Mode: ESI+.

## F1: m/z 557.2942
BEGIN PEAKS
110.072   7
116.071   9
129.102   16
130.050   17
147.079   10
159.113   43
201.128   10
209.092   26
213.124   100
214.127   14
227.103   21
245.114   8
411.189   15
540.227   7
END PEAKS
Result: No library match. Formula candidates: C24H41N6O9+, score 0.09. Low-mass fragments fit 159.113 C7H15N2O2+, 130.050 C5H8NO3+, 116.071 C5H10NO2+. Elutes at 163 s.

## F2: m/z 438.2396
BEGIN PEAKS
84.079   5
119.051   6
129.103   5 "C6H13N2O+"
147.045   100 "C9H7O2+ coumaroyl acylium"
148.047   8
187.109   8 "C8H15N2O3+"
201.060   5
203.119   6 "C12H15N2O+"
204.102   69 "C12H14NO2+ (*CCCNC(=O)C=Cc1ccc(O)cc1)"
205.106   10
221.128   7
275.176   17 "C16H23N2O2+"
292.201   41
293.206   6
END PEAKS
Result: Likely Dicoumaroyl Spermidine, O=C(C=Cc1ccc(O)cc1)NCCCCNCCCNC(=O)C=Cc1ccc(O)cc1 (C25H31N3O4, [M+H]+). Confidence 0.77. Elutes at 197 s.
Candidates for C25H31N3O4 [M+H]+, with the chance of each: Dicoumaroyl Spermidine, O=C(C=Cc1ccc(O)cc1)NCCCCNCCCNC(=O)C=Cc1ccc(O)cc1 (0.77); O=C1CC(c2ccc(O)cc2)NCCCN(C(=O)C=Cc2ccc(O)cc2)CCCCN1 (0.07); not listed (0.16)

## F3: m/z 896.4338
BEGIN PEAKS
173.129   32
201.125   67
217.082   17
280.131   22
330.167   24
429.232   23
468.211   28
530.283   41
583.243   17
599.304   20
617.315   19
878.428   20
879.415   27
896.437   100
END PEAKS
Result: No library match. Formula: undetermined. Low-mass fragments fit 173.129 C8H17N2O2+. Elutes at 216 s.

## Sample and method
Source: Mus musculus
Acquired on: maXis
Treatment: control (no stimulation)
Genotype: ChAT-Cre
Material: fecal pellet
Method: C18 UHPLC maXis positive
Latitude and longitude as deposited: 34.15 N, 118.14 W
Extract: 50% methanol
Time: post-injection day 9
Study: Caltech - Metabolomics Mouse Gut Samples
